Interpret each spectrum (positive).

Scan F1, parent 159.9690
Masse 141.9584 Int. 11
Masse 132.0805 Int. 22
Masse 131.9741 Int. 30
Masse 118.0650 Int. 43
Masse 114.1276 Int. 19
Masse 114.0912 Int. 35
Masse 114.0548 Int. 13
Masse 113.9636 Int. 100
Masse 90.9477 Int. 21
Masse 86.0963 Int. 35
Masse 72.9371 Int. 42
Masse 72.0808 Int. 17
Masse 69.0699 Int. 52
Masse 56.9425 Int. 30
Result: Likely iron adduct ion: FeC3H6NO3+. RT = 0.1 min

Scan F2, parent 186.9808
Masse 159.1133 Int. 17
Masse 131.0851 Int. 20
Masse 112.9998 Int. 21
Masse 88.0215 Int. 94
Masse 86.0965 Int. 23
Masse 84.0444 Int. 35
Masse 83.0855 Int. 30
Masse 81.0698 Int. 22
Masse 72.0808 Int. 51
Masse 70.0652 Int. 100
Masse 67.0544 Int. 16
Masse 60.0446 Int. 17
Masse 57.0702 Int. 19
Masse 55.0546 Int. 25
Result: Reads as inorganic or metal-containing ion. This scan alone may not settle the call. RT = 0.1 min

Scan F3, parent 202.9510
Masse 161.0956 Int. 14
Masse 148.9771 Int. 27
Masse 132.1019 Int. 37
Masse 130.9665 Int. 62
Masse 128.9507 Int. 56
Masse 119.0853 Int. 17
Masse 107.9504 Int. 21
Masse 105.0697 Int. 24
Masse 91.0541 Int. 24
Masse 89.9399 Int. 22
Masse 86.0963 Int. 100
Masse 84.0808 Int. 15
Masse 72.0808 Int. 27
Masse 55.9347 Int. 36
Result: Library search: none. Formula: undetermined. Precursor loses C2H2O3 to 128.9507. RT = 0.1 min

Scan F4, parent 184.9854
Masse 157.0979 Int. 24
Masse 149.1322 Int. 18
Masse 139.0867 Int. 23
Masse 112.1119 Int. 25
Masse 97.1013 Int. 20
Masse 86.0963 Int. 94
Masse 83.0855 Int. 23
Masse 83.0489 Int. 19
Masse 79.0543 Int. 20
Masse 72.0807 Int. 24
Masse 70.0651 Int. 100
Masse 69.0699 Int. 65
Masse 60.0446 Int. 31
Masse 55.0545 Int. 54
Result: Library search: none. Formula: undetermined. RT = 0.1 min

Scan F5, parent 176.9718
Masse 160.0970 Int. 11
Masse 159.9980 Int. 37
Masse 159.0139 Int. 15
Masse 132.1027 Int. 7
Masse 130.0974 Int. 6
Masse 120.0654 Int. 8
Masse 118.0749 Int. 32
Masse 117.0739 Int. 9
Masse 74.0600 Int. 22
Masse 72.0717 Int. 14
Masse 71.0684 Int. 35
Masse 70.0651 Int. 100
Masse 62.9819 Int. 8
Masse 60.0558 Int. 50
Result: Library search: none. Formula: undetermined. RT = 0.2 min

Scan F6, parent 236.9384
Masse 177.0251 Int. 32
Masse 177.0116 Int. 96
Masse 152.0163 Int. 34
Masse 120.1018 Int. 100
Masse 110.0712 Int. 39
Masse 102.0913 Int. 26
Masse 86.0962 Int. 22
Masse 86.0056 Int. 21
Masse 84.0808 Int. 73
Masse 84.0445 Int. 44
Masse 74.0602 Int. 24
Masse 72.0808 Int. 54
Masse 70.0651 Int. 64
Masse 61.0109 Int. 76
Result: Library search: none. Formula: undetermined. RT = 0.2 min

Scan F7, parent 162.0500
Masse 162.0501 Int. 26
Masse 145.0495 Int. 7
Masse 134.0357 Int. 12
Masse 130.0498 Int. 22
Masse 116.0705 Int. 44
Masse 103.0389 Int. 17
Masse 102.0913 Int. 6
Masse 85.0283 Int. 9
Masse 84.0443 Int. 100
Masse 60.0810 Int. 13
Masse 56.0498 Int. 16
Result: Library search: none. Formula: undetermined. Small ions: 84.0443 C4H6NO+. Possible markers: 84.0443 (glutamate or glutamine fragment). RT = 0.3 min

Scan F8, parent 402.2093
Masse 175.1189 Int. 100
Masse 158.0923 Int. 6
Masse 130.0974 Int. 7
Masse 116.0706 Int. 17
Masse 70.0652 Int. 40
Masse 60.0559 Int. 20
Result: Ion C15H28N7O6+, likely [M+H]+ of C15H27N7O6; structure open. RT = 0.3 min.
Peak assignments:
- 175.1189: C6H15N4O2+
- 158.0923: C6H12N3O2+
- 130.0974: C5H12N3O+
- 116.0706: C5H10NO2+
- 70.0652: C4H8N+

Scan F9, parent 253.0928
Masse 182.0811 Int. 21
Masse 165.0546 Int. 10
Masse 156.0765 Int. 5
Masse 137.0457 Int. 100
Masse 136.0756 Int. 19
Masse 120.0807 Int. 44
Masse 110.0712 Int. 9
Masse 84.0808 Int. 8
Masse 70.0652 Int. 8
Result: Likely Deoxyinosine, O=c1[nH]cnc2c1ncn2C1CC(O)C(CO)O1 (C10H12N4O4, [M+H]+). RT = 0.5 min.
Structure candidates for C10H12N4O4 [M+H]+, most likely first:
- Deoxyinosine, O=c1[nH]cnc2c1ncn2C1CC(O)C(CO)O1 (0.75)
- other (0.25)
Peak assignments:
- 182.0811: C9H12NO3+
- 156.0765: C6H10N3O2+
- 137.0457: C5H5N4O+ (piece *n1cnc2c(=O)[nH]cnc21)
- 136.0756: C8H10NO+
- 120.0807: C8H10N+
- 110.0712: C5H8N3+
- 84.0808: C5H10N+
- 70.0652: C4H8N+

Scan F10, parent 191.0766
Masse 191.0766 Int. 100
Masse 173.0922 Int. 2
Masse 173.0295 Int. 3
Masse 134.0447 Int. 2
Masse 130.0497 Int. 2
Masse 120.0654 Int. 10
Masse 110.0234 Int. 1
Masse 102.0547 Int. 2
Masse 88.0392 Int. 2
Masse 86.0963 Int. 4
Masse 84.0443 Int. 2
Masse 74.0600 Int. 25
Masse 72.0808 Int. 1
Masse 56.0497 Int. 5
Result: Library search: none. Formula: undetermined. Small ions: 120.0654 C4H10NO3+, 88.0392 C3H6NO2+. RT = 0.5 min

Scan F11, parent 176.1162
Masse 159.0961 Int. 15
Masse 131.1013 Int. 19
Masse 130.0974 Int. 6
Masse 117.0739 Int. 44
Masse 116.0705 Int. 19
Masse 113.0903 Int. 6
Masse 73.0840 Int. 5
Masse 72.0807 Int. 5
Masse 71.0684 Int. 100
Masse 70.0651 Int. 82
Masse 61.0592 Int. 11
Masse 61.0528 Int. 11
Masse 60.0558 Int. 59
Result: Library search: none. Formula: undetermined. Small ions: 116.0705 C5H10NO2+, 70.0651 C4H8N+. Possible markers: 70.0651 (proline immonium). RT = 0.5 min

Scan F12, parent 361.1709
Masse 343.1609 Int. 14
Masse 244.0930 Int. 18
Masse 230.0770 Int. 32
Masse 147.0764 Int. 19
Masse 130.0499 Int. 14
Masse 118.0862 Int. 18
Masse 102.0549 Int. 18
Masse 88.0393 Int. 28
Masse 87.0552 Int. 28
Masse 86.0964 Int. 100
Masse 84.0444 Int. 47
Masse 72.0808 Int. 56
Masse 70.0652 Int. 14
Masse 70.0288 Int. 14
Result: [M+H]+ of C14H24N4O7; a weak lead is Asp-Gln-Val, CC(C)C(NC(=O)C(CCC(N)=O)NC(=O)C(N)CC(=O)O)C(=O)O or something close to it. RT = 0.7 min.
Peak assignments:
- 343.1609: C14H23N4O6+
- 244.0930: C9H14N3O5+
- 230.0770: C8H12N3O5+
- 147.0764: C5H11N2O3+
- 130.0499: C5H8NO3+
- 118.0862: C5H12NO2+
- 102.0549: C4H8NO2+
- 88.0393: C3H6NO2+
- 87.0552: C3H7N2O+
- 86.0964: C5H12N+
- 84.0444: C4H6NO+
- 72.0808: C4H10N+
- 70.0652: C4H8N+
- 70.0288: C3H4NO+

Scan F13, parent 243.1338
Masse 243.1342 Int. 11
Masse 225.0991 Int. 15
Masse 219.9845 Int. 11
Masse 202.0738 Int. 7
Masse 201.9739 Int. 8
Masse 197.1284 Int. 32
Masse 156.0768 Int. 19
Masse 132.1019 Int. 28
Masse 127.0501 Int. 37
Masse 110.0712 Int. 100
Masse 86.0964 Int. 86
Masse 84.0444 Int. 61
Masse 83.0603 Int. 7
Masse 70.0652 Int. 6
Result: Composition C11H19N2O4+; not identified further. RT = 0.7 min.
Peak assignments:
- 243.1342: C11H19N2O4+ (precursor)
- 225.0991: C11H15NO4+•
- 197.1284: C10H17N2O2+
- 132.1019: C6H14NO2+
- 127.0501: C5H7N2O2+
- 86.0964: C5H12N+
- 84.0444: C4H6NO+
- 83.0603: C4H7N2+
- 70.0652: C4H8N+

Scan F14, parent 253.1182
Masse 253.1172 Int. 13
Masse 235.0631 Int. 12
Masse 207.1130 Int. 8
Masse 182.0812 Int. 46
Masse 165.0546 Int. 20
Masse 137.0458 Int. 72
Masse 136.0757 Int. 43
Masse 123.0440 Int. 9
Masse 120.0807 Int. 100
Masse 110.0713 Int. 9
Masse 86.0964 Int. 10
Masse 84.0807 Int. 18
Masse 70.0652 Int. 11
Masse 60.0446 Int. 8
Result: [M+H]+ of C12H16N2O4; a weak lead is H-Phe-Ser-OH, NC(Cc1ccccc1)C(=O)NC(CO)C(=O)O or something close to it. Likely class: Carboxylic acids and derivatives. RT = 0.7 min.
Structure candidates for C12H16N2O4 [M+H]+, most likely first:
- H-Phe-Ser-OH, NC(Cc1ccccc1)C(=O)NC(CO)C(=O)O (0.40)
- CC(N)C(=O)NC(Cc1ccc(O)cc1)C(=O)O (0.07)
- other (0.53)
Peak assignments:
- 253.1172: C12H17N2O4+ (precursor)
- 207.1130: C11H15N2O2+
- 182.0812: C9H12NO3+
- 165.0546: C9H9O3+
- 136.0757: C8H10NO+
- 123.0440: C7H7O2+
- 120.0807: C8H10N+
- 86.0964: C5H12N+
- 84.0807: C5H10N+
- 70.0652: C4H8N+
- 60.0446: C2H6NO+

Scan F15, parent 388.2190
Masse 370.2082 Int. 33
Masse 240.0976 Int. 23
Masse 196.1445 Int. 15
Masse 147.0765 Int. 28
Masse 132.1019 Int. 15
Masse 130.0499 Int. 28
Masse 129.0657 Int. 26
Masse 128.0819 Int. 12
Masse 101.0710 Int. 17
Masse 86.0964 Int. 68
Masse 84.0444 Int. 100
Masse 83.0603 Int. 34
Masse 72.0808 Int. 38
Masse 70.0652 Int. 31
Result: [M+H]+ of C16H29N5O6; a weak lead is Gln-Gln-Leu, CC(C)CC(NC(=O)C(CCC(N)=O)NC(=O)C(N)CCC(N)=O)C(=O)O or something close to it. Likely class: Polypeptides. RT = 0.8 min.
Structure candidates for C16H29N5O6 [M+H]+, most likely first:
- Gln-Gln-Leu, CC(C)CC(NC(=O)C(CCC(N)=O)NC(=O)C(N)CCC(N)=O)C(=O)O (0.43)
- Gln-Gln-Ile, CCC(C)C(NC(=O)C(CCC(N)=O)NC(=O)C(N)CCC(N)=O)C(=O)O (0.10)
- other (0.47)
Peak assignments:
- 370.2082: C16H28N5O5+
- 240.0976: C10H14N3O4+
- 196.1445: C10H18N3O+
- 147.0765: C5H11N2O3+
- 132.1019: C6H14NO2+
- 130.0499: C5H8NO3+
- 129.0657: C5H9N2O2+
- 128.0819: C5H10N3O+
- 101.0710: C4H9N2O+
- 86.0964: C5H12N+
- 84.0444: C4H6NO+
- 83.0603: C4H7N2+
- 72.0808: C4H10N+
- 70.0652: C4H8N+

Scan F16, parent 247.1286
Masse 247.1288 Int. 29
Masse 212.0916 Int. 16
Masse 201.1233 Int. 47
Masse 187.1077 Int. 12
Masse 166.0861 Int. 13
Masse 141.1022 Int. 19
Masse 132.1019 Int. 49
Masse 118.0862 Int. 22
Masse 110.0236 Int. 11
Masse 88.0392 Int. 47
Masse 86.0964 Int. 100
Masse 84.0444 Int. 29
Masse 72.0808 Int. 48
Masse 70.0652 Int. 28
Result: Ion C10H19N2O5+, likely [M+H]+ of C10H18N2O5; structure open. RT = 0.9 min.
Structure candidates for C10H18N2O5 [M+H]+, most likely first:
- Asp-Ile, CCC(C)C(NC(=O)C(N)CC(=O)O)C(=O)O (0.30)
- aspartylleucine, CC(C)CC(NC(=O)C(N)CC(=O)O)C(=O)O (0.18)
- other (0.52)
Peak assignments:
- 247.1288: C10H19N2O5+ (precursor)
- 212.0916: C10H14NO4+
- 201.1233: C9H17N2O3+
- 187.1077: C8H15N2O3+
- 166.0861: C9H12NO2+
- 141.1022: C7H13N2O+
- 132.1019: C6H14NO2+
- 118.0862: C5H12NO2+
- 110.0236: C5H4NO2+
- 88.0392: C3H6NO2+
- 86.0964: C5H12N+
- 84.0444: C4H6NO+
- 72.0808: C4H10N+
- 70.0652: C4H8N+

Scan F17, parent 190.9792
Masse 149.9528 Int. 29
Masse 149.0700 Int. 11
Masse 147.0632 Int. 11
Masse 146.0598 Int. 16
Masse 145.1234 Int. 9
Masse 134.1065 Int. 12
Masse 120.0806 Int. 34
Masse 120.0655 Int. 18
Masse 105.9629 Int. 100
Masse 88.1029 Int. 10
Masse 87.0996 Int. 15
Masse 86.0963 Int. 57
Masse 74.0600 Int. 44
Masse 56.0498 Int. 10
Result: Reads as inorganic or metal-containing ion. This scan alone may not settle the call. RT = 1.0 min

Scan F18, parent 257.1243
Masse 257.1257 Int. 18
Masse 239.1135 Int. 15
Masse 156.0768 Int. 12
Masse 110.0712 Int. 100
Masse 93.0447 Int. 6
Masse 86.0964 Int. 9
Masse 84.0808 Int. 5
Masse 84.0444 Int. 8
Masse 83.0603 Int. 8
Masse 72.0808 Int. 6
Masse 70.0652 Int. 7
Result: [M+H]+ of C10H16N4O4; a weak lead is Histidylthreonine, CC(O)C(NC(=O)C(N)Cc1c[nH]cn1)C(=O)O or something close to it. Likely class: Carboxylic acids and derivatives. RT = 1.0 min.
Structure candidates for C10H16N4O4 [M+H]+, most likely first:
- Histidylthreonine, CC(O)C(NC(=O)C(N)Cc1c[nH]cn1)C(=O)O (0.51)
- other (0.49)
Peak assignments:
- 257.1257: C10H17N4O4+ (precursor)
- 239.1135: C10H15N4O3+
- 156.0768: C6H10N3O2+
- 110.0712: C5H8N3+
- 93.0447: C5H5N2+
- 86.0964: C5H12N+
- 84.0808: C5H10N+
- 84.0444: C4H6NO+
- 83.0603: C4H7N2+
- 72.0808: C4H10N+
- 70.0652: C4H8N+

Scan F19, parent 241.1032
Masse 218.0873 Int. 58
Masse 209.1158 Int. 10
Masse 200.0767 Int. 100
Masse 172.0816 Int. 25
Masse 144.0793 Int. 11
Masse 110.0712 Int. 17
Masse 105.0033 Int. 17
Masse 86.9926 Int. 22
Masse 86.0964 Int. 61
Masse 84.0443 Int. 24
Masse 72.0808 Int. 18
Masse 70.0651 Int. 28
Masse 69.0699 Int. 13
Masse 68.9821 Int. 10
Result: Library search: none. Formula: undetermined. Small ions: 110.0712 C5H8N3+, 69.0699 C5H9+. Possible markers: 110.0712 (histidine immonium). RT = 1.0 min

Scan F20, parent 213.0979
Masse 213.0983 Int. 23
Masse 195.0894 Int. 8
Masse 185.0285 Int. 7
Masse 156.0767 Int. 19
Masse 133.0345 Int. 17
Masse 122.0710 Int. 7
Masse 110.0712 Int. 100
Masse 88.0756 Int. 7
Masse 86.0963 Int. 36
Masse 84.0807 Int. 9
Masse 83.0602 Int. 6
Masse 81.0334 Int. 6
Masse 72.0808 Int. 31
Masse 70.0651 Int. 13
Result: [M+H]+ of C8H12N4O3; a weak lead is Gly-his, NCC(=O)NC(Cc1cnc[nH]1)C(=O)O or something close to it. RT = 1.2 min.
Structure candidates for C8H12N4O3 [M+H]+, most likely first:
- Gly-his, NCC(=O)NC(Cc1cnc[nH]1)C(=O)O (0.60)
- other (0.40)
Peak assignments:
- 213.0983: C8H13N4O3+ (precursor)
- 156.0767: C6H10N3O2+
- 122.0710: C6H8N3+
- 110.0712: C5H8N3+
- 88.0756: C4H10NO+
- 86.0963: C5H12N+
- 84.0807: C5H10N+
- 83.0602: C4H7N2+
- 81.0334: C5H5O+
- 72.0808: C4H10N+
- 70.0651: C4H8N+

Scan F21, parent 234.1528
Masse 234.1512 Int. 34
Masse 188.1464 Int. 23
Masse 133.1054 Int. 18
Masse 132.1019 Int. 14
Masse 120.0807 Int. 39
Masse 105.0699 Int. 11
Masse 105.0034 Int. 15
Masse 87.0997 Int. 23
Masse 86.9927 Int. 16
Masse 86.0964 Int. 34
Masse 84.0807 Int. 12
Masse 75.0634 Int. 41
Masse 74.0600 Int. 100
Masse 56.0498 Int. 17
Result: [M+H]+ of C10H20N2O4; a weak lead is Ile-Thr, CCC(C)C(N)C(=O)NC(C(=O)O)C(C)O or something close to it. Likely class: Carboxylic acids and derivatives. The selected precursor is its M+1 isotope peak. RT = 1.3 min

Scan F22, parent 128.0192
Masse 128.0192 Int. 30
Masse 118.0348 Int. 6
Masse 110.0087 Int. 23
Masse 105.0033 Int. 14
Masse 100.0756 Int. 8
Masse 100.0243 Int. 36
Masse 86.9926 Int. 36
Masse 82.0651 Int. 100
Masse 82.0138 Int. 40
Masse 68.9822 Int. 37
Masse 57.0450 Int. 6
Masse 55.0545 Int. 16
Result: Likely magnesium adduct ion: MgC3H6NO3+. This scan alone may not settle the call. RT = 1.7 min

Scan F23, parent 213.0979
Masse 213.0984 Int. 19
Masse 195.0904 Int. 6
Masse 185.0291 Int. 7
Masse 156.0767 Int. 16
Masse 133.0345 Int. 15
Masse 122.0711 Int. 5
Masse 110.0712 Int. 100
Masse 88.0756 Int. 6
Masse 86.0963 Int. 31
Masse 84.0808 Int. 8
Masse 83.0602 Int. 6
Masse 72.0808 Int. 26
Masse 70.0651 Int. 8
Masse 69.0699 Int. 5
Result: [M+H]+ of C8H12N4O3; a weak lead is Gly-his, NCC(=O)NC(Cc1cnc[nH]1)C(=O)O or something close to it. RT = 1.7 min.
Structure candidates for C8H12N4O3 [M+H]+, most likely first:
- Gly-his, NCC(=O)NC(Cc1cnc[nH]1)C(=O)O (0.41)
- other (0.59)
Peak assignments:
- 213.0984: C8H13N4O3+ (precursor)
- 156.0767: C6H10N3O2+
- 122.0711: C6H8N3+
- 110.0712: C5H8N3+
- 88.0756: C4H10NO+
- 86.0963: C5H12N+
- 84.0808: C5H10N+
- 83.0602: C4H7N2+
- 72.0808: C4H10N+
- 70.0651: C4H8N+
- 69.0699: C5H9+

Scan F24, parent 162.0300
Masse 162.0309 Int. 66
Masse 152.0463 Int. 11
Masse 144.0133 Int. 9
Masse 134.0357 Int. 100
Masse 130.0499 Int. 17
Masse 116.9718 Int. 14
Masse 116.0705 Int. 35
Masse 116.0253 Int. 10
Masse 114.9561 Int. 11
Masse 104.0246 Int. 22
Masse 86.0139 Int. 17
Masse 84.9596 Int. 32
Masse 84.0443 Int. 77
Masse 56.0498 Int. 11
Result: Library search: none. Formula: undetermined. Precursor loses CO to 134.0357, C2H7N to 116.9718. Small ions: 84.0443 C4H6NO+, 56.0498 C3H6N+. Possible markers: 84.0443 (glutamate or glutamine fragment). RT = 1.8 min

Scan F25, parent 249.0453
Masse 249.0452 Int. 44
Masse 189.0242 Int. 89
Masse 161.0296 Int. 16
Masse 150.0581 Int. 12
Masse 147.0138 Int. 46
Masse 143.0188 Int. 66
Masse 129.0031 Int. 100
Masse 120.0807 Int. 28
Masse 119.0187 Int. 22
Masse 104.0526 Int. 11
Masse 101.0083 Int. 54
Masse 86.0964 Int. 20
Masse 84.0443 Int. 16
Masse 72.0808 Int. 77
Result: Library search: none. Formula: undetermined. Precursor loses C2H4O2 to 189.0242. RT = 1.8 min

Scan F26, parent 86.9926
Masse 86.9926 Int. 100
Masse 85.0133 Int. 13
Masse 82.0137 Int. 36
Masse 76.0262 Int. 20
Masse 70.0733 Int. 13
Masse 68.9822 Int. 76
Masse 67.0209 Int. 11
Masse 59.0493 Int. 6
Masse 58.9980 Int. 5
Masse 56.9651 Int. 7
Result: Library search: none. Formula: undetermined. Precursor loses H2O to 68.9822. RT = 1.8 min

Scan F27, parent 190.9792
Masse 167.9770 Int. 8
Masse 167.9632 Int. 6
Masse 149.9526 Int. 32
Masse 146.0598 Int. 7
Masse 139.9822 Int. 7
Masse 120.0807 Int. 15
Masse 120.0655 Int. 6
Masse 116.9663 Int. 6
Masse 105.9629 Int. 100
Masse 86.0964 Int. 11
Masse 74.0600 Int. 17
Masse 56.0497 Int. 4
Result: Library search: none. Formula: undetermined. RT = 1.9 min

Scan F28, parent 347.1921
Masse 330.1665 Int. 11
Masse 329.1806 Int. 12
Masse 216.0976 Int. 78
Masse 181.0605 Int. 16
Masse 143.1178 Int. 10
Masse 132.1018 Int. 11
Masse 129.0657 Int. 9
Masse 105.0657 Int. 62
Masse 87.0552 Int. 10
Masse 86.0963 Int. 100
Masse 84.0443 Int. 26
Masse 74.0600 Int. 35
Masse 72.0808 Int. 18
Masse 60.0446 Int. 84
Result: [M+H]+ of C14H26N4O6; a weak lead is Ser-Gln-Ile, CCC(C)C(NC(=O)C(CCC(N)=O)NC(=O)C(N)CO)C(=O)O or something close to it. RT = 2.0 min.
Structure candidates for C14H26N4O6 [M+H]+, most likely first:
- Ser-Gln-Ile, CCC(C)C(NC(=O)C(CCC(N)=O)NC(=O)C(N)CO)C(=O)O (0.13)
- Ser-Gln-Leu, CC(C)CC(NC(=O)C(CCC(N)=O)NC(=O)C(N)CO)C(=O)O (0.10)
- other (0.77)
Peak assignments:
- 330.1665: C14H24N3O6+
- 216.0976: C8H14N3O4+
- 181.0605: C8H9N2O3+
- 143.1178: C7H15N2O+
- 132.1018: C6H14NO2+
- 129.0657: C5H9N2O2+
- 105.0657: C3H9N2O2+
- 87.0552: C3H7N2O+
- 86.0963: C5H12N+
- 84.0443: C4H6NO+
- 74.0600: C3H8NO+
- 72.0808: C4H10N+
- 60.0446: C2H6NO+

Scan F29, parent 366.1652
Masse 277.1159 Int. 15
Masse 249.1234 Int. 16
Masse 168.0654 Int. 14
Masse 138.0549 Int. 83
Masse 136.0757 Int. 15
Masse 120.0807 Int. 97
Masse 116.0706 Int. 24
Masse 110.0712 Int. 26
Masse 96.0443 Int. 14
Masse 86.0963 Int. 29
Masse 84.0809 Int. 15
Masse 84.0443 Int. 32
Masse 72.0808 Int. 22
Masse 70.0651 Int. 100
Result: Ion C17H24N3O6+, likely [M+H]+ of C17H23N3O6; structure open. RT = 2.0 min.
Peak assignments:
- 249.1234: C13H17N2O3+
- 168.0654: C8H10NO3+
- 138.0549: C7H8NO2+
- 136.0757: C8H10NO+
- 120.0807: C8H10N+
- 116.0706: C5H10NO2+
- 110.0712: C5H8N3+
- 96.0443: C5H6NO+
- 86.0963: C5H12N+
- 84.0809: C5H10N+
- 84.0443: C4H6NO+
- 72.0808: C4H10N+
- 70.0651: C4H8N+

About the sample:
Species: Mus musculus
Instrument: Q Exactive
Treatment: Trypanosoma cruzi infection
Time: 12 days post infection
Method: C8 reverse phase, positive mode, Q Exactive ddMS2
Material: small intestine contents
Study: Mice GIMap Small-Intestine Positive
